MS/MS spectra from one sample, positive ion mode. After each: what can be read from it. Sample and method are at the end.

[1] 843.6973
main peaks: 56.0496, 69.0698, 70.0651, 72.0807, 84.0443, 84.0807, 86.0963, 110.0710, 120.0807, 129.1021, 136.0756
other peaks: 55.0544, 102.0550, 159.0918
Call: Small ions: 159.0918 C10H11N2+, 136.0756 C8H10NO+, 129.1021 C6H13N2O+, 120.0807 C8H10N+, 110.0710 C5H8N3+, 102.0550 C4H8NO2+, 86.0963 C5H12N+, 84.0807 C5H10N+, 84.0443 C4H6NO+, 72.0807 C4H10N+, 70.0651 C4H8N+, 69.0698 C5H9+, 56.0496 C3H6N+, 55.0544 C4H7+. Possible markers: 136.0756 (tyrosine immonium), 120.0807 (phenylalanine immonium), 110.0710 (histidine immonium). RT 5.1 min.

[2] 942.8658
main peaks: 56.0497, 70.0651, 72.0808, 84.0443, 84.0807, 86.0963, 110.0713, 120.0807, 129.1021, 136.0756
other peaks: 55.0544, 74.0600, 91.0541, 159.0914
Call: Small ions: 159.0914 C10H11N2+, 136.0756 C8H10NO+, 129.1021 C6H13N2O+, 120.0807 C8H10N+, 110.0713 C5H8N3+, 91.0541 C7H7+, 86.0963 C5H12N+, 84.0807 C5H10N+, 84.0443 C4H6NO+, 74.0600 C3H8NO+, 72.0808 C4H10N+, 70.0651 C4H8N+, 56.0497 C3H6N+, 55.0544 C4H7+. Possible markers: 136.0756 (tyrosine immonium), 120.0807 (phenylalanine immonium), 110.0713 (histidine immonium). RT 5.3 min.

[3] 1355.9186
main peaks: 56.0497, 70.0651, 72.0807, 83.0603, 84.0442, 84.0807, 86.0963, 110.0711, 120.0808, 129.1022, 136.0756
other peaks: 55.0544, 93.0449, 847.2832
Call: Small ions: 136.0756 C8H10NO+, 129.1022 C6H13N2O+, 120.0808 C8H10N+, 110.0711 C5H8N3+, 93.0449 C5H5N2+, 86.0963 C5H12N+, 84.0807 C5H10N+, 84.0442 C4H6NO+, 83.0603 C4H7N2+, 72.0807 C4H10N+, 70.0651 C4H8N+, 56.0497 C3H6N+, 55.0544 C4H7+. Possible markers: 136.0756 (tyrosine immonium), 120.0808 (phenylalanine immonium), 110.0711 (histidine immonium). RT 4.8 min.

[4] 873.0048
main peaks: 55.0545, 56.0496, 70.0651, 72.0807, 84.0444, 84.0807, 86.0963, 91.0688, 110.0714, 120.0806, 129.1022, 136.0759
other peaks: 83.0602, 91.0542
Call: Small ions: 136.0759 C8H10NO+, 129.1022 C6H13N2O+, 120.0806 C8H10N+, 110.0714 C5H8N3+, 91.0542 C7H7+, 86.0963 C5H12N+, 84.0807 C5H10N+, 84.0444 C4H6NO+, 83.0602 C4H7N2+, 72.0807 C4H10N+, 70.0651 C4H8N+, 56.0496 C3H6N+, 55.0545 C4H7+. Possible markers: 136.0759 (tyrosine immonium), 120.0806 (phenylalanine immonium), 110.0714 (histidine immonium). RT 5.2 min.

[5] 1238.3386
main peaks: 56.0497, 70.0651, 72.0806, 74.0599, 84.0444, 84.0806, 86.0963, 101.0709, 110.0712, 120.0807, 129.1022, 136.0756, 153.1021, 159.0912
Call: Small ions: 159.0912 C10H11N2+, 153.1021 C8H13N2O+, 136.0756 C8H10NO+, 129.1022 C6H13N2O+, 120.0807 C8H10N+, 110.0712 C5H8N3+, 101.0709 C4H9N2O+, 86.0963 C5H12N+, 84.0806 C5H10N+, 84.0444 C4H6NO+, 74.0599 C3H8NO+, 72.0806 C4H10N+, 70.0651 C4H8N+, 56.0497 C3H6N+. Possible markers: 120.0807 (phenylalanine immonium), 110.0712 (histidine immonium), 86.0963 (leucine or isoleucine immonium). RT 5.0 min.

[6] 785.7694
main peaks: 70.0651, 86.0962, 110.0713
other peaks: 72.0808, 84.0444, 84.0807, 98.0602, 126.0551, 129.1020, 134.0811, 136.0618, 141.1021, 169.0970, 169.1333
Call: Small ions: 169.1333 C9H17N2O+, 169.0970 C8H13N2O2+, 141.1021 C7H13N2O+, 136.0618 C5H6N5+, 129.1020 C6H13N2O+, 126.0551 C6H8NO2+, 110.0713 C5H8N3+, 98.0602 C5H8NO+, 86.0962 C5H12N+, 84.0807 C5H10N+, 84.0444 C4H6NO+, 72.0808 C4H10N+, 70.0651 C4H8N+. Possible markers: 86.0962 (leucine or isoleucine immonium), 70.0651 (proline immonium). RT 4.1 min.

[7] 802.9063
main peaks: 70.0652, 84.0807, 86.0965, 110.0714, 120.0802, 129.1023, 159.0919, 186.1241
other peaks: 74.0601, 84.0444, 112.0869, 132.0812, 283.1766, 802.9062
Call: Small ions: 159.0919 C10H11N2+, 132.0812 C9H10N+, 129.1023 C6H13N2O+, 120.0802 C8H10N+, 112.0869 C5H10N3+, 110.0714 C5H8N3+, 86.0965 C5H12N+, 84.0807 C5H10N+, 84.0444 C4H6NO+, 74.0601 C3H8NO+, 70.0652 C4H8N+. Possible markers: 120.0802 (phenylalanine immonium), 86.0965 (leucine or isoleucine immonium), 84.0807 (lysine or pipecolate immonium). RT 4.2 min.

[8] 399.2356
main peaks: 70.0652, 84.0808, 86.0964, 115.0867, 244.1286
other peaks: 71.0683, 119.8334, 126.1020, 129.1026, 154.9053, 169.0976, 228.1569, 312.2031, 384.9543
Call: Small ions: 169.0976 C8H13N2O2+, 126.1020 C6H12N3+, 115.0867 C5H11N2O+, 86.0964 C5H12N+, 84.0808 C5H10N+, 70.0652 C4H8N+. Possible markers: 86.0964 (leucine or isoleucine immonium), 70.0652 (proline immonium). RT 3.3 min.

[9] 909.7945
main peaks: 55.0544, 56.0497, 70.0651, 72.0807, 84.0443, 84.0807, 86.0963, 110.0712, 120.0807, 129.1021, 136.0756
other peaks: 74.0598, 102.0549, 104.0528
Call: Small ions: 136.0756 C8H10NO+, 129.1021 C6H13N2O+, 120.0807 C8H10N+, 110.0712 C5H8N3+, 102.0549 C4H8NO2+, 86.0963 C5H12N+, 84.0807 C5H10N+, 84.0443 C4H6NO+, 74.0598 C3H8NO+, 72.0807 C4H10N+, 70.0651 C4H8N+, 56.0497 C3H6N+, 55.0544 C4H7+. Possible markers: 120.0807 (phenylalanine immonium), 110.0712 (histidine immonium), 86.0963 (leucine or isoleucine immonium). RT 5.2 min.

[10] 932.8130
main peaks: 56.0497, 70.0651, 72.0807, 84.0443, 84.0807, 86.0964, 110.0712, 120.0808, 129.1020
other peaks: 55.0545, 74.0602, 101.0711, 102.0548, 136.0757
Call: Small ions: 136.0757 C8H10NO+, 129.1020 C6H13N2O+, 120.0808 C8H10N+, 110.0712 C5H8N3+, 102.0548 C4H8NO2+, 101.0711 C4H9N2O+, 86.0964 C5H12N+, 84.0807 C5H10N+, 84.0443 C4H6NO+, 74.0602 C3H8NO+, 72.0807 C4H10N+, 70.0651 C4H8N+, 56.0497 C3H6N+, 55.0545 C4H7+. Possible markers: 120.0808 (phenylalanine immonium), 110.0712 (histidine immonium), 86.0964 (leucine or isoleucine immonium). RT 5.2 min.

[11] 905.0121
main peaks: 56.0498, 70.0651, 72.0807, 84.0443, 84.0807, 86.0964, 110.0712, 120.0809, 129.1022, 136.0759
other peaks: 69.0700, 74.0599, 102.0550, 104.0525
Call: Small ions: 136.0759 C8H10NO+, 129.1022 C6H13N2O+, 120.0809 C8H10N+, 110.0712 C5H8N3+, 102.0550 C4H8NO2+, 86.0964 C5H12N+, 84.0807 C5H10N+, 84.0443 C4H6NO+, 74.0599 C3H8NO+, 72.0807 C4H10N+, 70.0651 C4H8N+, 69.0700 C5H9+, 56.0498 C3H6N+. Possible markers: 136.0759 (tyrosine immonium), 120.0809 (phenylalanine immonium), 110.0712 (histidine immonium). RT 5.1 min.

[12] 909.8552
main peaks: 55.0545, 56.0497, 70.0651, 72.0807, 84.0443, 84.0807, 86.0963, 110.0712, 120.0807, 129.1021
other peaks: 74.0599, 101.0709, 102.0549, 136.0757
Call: Small ions: 136.0757 C8H10NO+, 129.1021 C6H13N2O+, 120.0807 C8H10N+, 110.0712 C5H8N3+, 102.0549 C4H8NO2+, 101.0709 C4H9N2O+, 86.0963 C5H12N+, 84.0807 C5H10N+, 84.0443 C4H6NO+, 74.0599 C3H8NO+, 72.0807 C4H10N+, 70.0651 C4H8N+, 56.0497 C3H6N+, 55.0545 C4H7+. Possible markers: 120.0807 (phenylalanine immonium), 110.0712 (histidine immonium), 86.0963 (leucine or isoleucine immonium). RT 5.1 min.

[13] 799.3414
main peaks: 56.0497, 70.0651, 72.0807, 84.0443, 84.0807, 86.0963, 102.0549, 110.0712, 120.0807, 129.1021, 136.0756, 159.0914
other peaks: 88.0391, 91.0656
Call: Small ions: 159.0914 C10H11N2+, 136.0756 C8H10NO+, 129.1021 C6H13N2O+, 120.0807 C8H10N+, 110.0712 C5H8N3+, 102.0549 C4H8NO2+, 88.0391 C3H6NO2+, 86.0963 C5H12N+, 84.0807 C5H10N+, 84.0443 C4H6NO+, 72.0807 C4H10N+, 70.0651 C4H8N+, 56.0497 C3H6N+. Possible markers: 136.0756 (tyrosine immonium), 120.0807 (phenylalanine immonium), 110.0712 (histidine immonium). RT 5.0 min.

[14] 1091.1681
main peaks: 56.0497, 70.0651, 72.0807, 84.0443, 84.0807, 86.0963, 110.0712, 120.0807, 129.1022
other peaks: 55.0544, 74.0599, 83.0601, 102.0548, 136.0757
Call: Small ions: 136.0757 C8H10NO+, 129.1022 C6H13N2O+, 120.0807 C8H10N+, 110.0712 C5H8N3+, 102.0548 C4H8NO2+, 86.0963 C5H12N+, 84.0807 C5H10N+, 84.0443 C4H6NO+, 72.0807 C4H10N+, 70.0651 C4H8N+, 56.0497 C3H6N+, 55.0544 C4H7+. Possible markers: 120.0807 (phenylalanine immonium), 110.0712 (histidine immonium), 86.0963 (leucine or isoleucine immonium). RT 5.1 min.

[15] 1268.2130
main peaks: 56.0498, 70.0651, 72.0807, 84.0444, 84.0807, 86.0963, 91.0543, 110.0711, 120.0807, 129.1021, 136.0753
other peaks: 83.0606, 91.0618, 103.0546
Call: Small ions: 136.0753 C8H10NO+, 129.1021 C6H13N2O+, 120.0807 C8H10N+, 110.0711 C5H8N3+, 103.0546 C8H7+, 91.0543 C7H7+, 86.0963 C5H12N+, 84.0807 C5H10N+, 84.0444 C4H6NO+, 83.0606 C4H7N2+, 72.0807 C4H10N+, 70.0651 C4H8N+, 56.0498 C3H6N+. Possible markers: 120.0807 (phenylalanine immonium), 110.0711 (histidine immonium), 86.0963 (leucine or isoleucine immonium). RT 4.9 min.

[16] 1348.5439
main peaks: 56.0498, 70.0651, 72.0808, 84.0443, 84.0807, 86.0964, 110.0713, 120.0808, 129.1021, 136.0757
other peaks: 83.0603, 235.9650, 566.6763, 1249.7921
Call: Small ions: 136.0757 C8H10NO+, 129.1021 C6H13N2O+, 120.0808 C8H10N+, 110.0713 C5H8N3+, 86.0964 C5H12N+, 84.0807 C5H10N+, 84.0443 C4H6NO+, 83.0603 C4H7N2+, 72.0808 C4H10N+, 70.0651 C4H8N+, 56.0498 C3H6N+. Possible markers: 136.0757 (tyrosine immonium), 120.0808 (phenylalanine immonium), 110.0713 (histidine immonium). RT 5.0 min.

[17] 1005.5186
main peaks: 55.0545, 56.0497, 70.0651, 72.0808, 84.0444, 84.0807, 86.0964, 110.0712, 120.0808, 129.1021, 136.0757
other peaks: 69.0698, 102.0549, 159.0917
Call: Small ions: 159.0917 C10H11N2+, 136.0757 C8H10NO+, 129.1021 C6H13N2O+, 120.0808 C8H10N+, 110.0712 C5H8N3+, 102.0549 C4H8NO2+, 86.0964 C5H12N+, 84.0807 C5H10N+, 84.0444 C4H6NO+, 72.0808 C4H10N+, 70.0651 C4H8N+, 69.0698 C5H9+, 56.0497 C3H6N+, 55.0545 C4H7+. Possible markers: 136.0757 (tyrosine immonium), 120.0808 (phenylalanine immonium), 110.0712 (histidine immonium). RT 5.1 min.

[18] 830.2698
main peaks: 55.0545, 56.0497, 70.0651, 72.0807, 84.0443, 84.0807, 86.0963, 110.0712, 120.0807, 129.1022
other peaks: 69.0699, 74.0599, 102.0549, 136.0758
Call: Small ions: 136.0758 C8H10NO+, 129.1022 C6H13N2O+, 120.0807 C8H10N+, 110.0712 C5H8N3+, 102.0549 C4H8NO2+, 86.0963 C5H12N+, 84.0807 C5H10N+, 84.0443 C4H6NO+, 74.0599 C3H8NO+, 72.0807 C4H10N+, 70.0651 C4H8N+, 69.0699 C5H9+, 56.0497 C3H6N+, 55.0545 C4H7+. Possible markers: 120.0807 (phenylalanine immonium), 110.0712 (histidine immonium), 86.0963 (leucine or isoleucine immonium). RT 5.2 min.

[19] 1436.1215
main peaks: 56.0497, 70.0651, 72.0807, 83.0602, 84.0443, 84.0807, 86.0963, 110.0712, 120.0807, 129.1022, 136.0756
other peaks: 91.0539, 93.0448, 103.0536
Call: Small ions: 136.0756 C8H10NO+, 129.1022 C6H13N2O+, 120.0807 C8H10N+, 110.0712 C5H8N3+, 103.0536 C8H7+, 93.0448 C5H5N2+, 91.0539 C7H7+, 86.0963 C5H12N+, 84.0807 C5H10N+, 84.0443 C4H6NO+, 83.0602 C4H7N2+, 72.0807 C4H10N+, 70.0651 C4H8N+, 56.0497 C3H6N+. Possible markers: 136.0756 (tyrosine immonium), 120.0807 (phenylalanine immonium), 110.0712 (histidine immonium). RT 4.9 min.

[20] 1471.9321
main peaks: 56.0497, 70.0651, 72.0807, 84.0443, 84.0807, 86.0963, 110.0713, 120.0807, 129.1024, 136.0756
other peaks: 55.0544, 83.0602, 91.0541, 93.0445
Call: Small ions: 136.0756 C8H10NO+, 129.1024 C6H13N2O+, 120.0807 C8H10N+, 110.0713 C5H8N3+, 93.0445 C5H5N2+, 91.0541 C7H7+, 86.0963 C5H12N+, 84.0807 C5H10N+, 84.0443 C4H6NO+, 83.0602 C4H7N2+, 72.0807 C4H10N+, 70.0651 C4H8N+, 56.0497 C3H6N+, 55.0544 C4H7+. Possible markers: 120.0807 (phenylalanine immonium), 110.0713 (histidine immonium), 86.0963 (leucine or isoleucine immonium). RT 4.9 min.

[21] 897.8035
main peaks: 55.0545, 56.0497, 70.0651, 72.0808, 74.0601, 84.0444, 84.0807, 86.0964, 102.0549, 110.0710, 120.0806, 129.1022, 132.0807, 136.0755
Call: Small ions: 136.0755 C8H10NO+, 132.0807 C9H10N+, 129.1022 C6H13N2O+, 120.0806 C8H10N+, 110.0710 C5H8N3+, 102.0549 C4H8NO2+, 86.0964 C5H12N+, 84.0807 C5H10N+, 84.0444 C4H6NO+, 74.0601 C3H8NO+, 72.0808 C4H10N+, 70.0651 C4H8N+, 56.0497 C3H6N+, 55.0545 C4H7+. Possible markers: 136.0755 (tyrosine immonium), 120.0806 (phenylalanine immonium), 110.0710 (histidine immonium). RT 5.1 min.

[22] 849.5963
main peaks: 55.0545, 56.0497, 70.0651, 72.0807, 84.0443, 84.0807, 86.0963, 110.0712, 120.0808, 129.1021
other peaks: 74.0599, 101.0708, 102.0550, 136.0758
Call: Small ions: 136.0758 C8H10NO+, 129.1021 C6H13N2O+, 120.0808 C8H10N+, 110.0712 C5H8N3+, 102.0550 C4H8NO2+, 101.0708 C4H9N2O+, 86.0963 C5H12N+, 84.0807 C5H10N+, 84.0443 C4H6NO+, 74.0599 C3H8NO+, 72.0807 C4H10N+, 70.0651 C4H8N+, 56.0497 C3H6N+, 55.0545 C4H7+. Possible markers: 120.0808 (phenylalanine immonium), 110.0712 (histidine immonium), 86.0963 (leucine or isoleucine immonium). RT 5.3 min.

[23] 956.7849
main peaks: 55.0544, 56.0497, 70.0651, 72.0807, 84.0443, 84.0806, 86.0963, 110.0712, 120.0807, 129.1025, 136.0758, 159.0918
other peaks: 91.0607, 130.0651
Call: Small ions: 159.0918 C10H11N2+, 136.0758 C8H10NO+, 130.0651 C9H8N+, 129.1025 C6H13N2O+, 120.0807 C8H10N+, 110.0712 C5H8N3+, 86.0963 C5H12N+, 84.0806 C5H10N+, 84.0443 C4H6NO+, 72.0807 C4H10N+, 70.0651 C4H8N+, 56.0497 C3H6N+, 55.0544 C4H7+. Possible markers: 136.0758 (tyrosine immonium), 120.0807 (phenylalanine immonium), 110.0712 (histidine immonium). RT 5.0 min.

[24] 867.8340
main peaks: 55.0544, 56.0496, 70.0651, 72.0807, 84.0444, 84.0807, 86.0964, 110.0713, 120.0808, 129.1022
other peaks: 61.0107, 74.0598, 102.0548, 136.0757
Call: Small ions: 136.0757 C8H10NO+, 129.1022 C6H13N2O+, 120.0808 C8H10N+, 110.0713 C5H8N3+, 102.0548 C4H8NO2+, 86.0964 C5H12N+, 84.0807 C5H10N+, 84.0444 C4H6NO+, 74.0598 C3H8NO+, 72.0807 C4H10N+, 70.0651 C4H8N+, 56.0496 C3H6N+, 55.0544 C4H7+. Possible markers: 120.0808 (phenylalanine immonium), 110.0713 (histidine immonium), 86.0964 (leucine or isoleucine immonium). RT 5.3 min.

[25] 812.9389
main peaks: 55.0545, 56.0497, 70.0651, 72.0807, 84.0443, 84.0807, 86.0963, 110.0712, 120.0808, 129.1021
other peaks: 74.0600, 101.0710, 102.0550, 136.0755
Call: Small ions: 136.0755 C8H10NO+, 129.1021 C6H13N2O+, 120.0808 C8H10N+, 110.0712 C5H8N3+, 102.0550 C4H8NO2+, 101.0710 C4H9N2O+, 86.0963 C5H12N+, 84.0807 C5H10N+, 84.0443 C4H6NO+, 74.0600 C3H8NO+, 72.0807 C4H10N+, 70.0651 C4H8N+, 56.0497 C3H6N+, 55.0545 C4H7+. Possible markers: 120.0808 (phenylalanine immonium), 110.0712 (histidine immonium), 84.0807 (lysine or pipecolate immonium). RT 5.1 min.

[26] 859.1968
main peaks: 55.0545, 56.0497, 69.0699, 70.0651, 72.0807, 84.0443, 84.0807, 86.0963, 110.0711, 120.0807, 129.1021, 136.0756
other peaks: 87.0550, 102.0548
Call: Small ions: 136.0756 C8H10NO+, 129.1021 C6H13N2O+, 120.0807 C8H10N+, 110.0711 C5H8N3+, 102.0548 C4H8NO2+, 87.0550 C3H7N2O+, 86.0963 C5H12N+, 84.0807 C5H10N+, 84.0443 C4H6NO+, 72.0807 C4H10N+, 70.0651 C4H8N+, 69.0699 C5H9+, 56.0497 C3H6N+, 55.0545 C4H7+. Possible markers: 136.0756 (tyrosine immonium), 120.0807 (phenylalanine immonium), 110.0711 (histidine immonium). RT 5.1 min.

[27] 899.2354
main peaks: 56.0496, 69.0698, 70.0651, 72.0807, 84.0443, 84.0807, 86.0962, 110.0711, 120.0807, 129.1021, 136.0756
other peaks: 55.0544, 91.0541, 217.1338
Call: Small ions: 136.0756 C8H10NO+, 129.1021 C6H13N2O+, 120.0807 C8H10N+, 110.0711 C5H8N3+, 91.0541 C7H7+, 86.0962 C5H12N+, 84.0807 C5H10N+, 84.0443 C4H6NO+, 72.0807 C4H10N+, 70.0651 C4H8N+, 69.0698 C5H9+, 56.0496 C3H6N+, 55.0544 C4H7+. Possible markers: 136.0756 (tyrosine immonium), 120.0807 (phenylalanine immonium), 110.0711 (histidine immonium). RT 5.2 min.

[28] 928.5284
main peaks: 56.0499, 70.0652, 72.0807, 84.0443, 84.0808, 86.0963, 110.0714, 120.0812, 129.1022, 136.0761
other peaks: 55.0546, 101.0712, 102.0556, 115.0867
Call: Small ions: 136.0761 C8H10NO+, 129.1022 C6H13N2O+, 120.0812 C8H10N+, 115.0867 C5H11N2O+, 110.0714 C5H8N3+, 101.0712 C4H9N2O+, 86.0963 C5H12N+, 84.0808 C5H10N+, 84.0443 C4H6NO+, 72.0807 C4H10N+, 70.0652 C4H8N+, 56.0499 C3H6N+, 55.0546 C4H7+. Possible markers: 136.0761 (tyrosine immonium), 120.0812 (phenylalanine immonium), 110.0714 (histidine immonium). RT 5.1 min.

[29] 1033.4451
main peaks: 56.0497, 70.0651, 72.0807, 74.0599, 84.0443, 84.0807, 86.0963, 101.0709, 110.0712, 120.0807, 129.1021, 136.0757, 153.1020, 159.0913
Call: Small ions: 159.0913 C10H11N2+, 153.1020 C8H13N2O+, 136.0757 C8H10NO+, 129.1021 C6H13N2O+, 120.0807 C8H10N+, 110.0712 C5H8N3+, 101.0709 C4H9N2O+, 86.0963 C5H12N+, 84.0807 C5H10N+, 84.0443 C4H6NO+, 74.0599 C3H8NO+, 72.0807 C4H10N+, 70.0651 C4H8N+, 56.0497 C3H6N+. Possible markers: 120.0807 (phenylalanine immonium), 110.0712 (histidine immonium), 86.0963 (leucine or isoleucine immonium). RT 5.0 min.

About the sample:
Sample origin: Mus musculus
MS platform: Q Exactive
Study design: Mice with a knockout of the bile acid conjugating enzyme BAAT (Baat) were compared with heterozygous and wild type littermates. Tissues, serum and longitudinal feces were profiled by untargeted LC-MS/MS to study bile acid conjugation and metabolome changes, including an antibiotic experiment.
Run details: genotype: wild type; material: kidney; extract: 70% methanol
Study: BAAT knockout mouse metabolome
Accession: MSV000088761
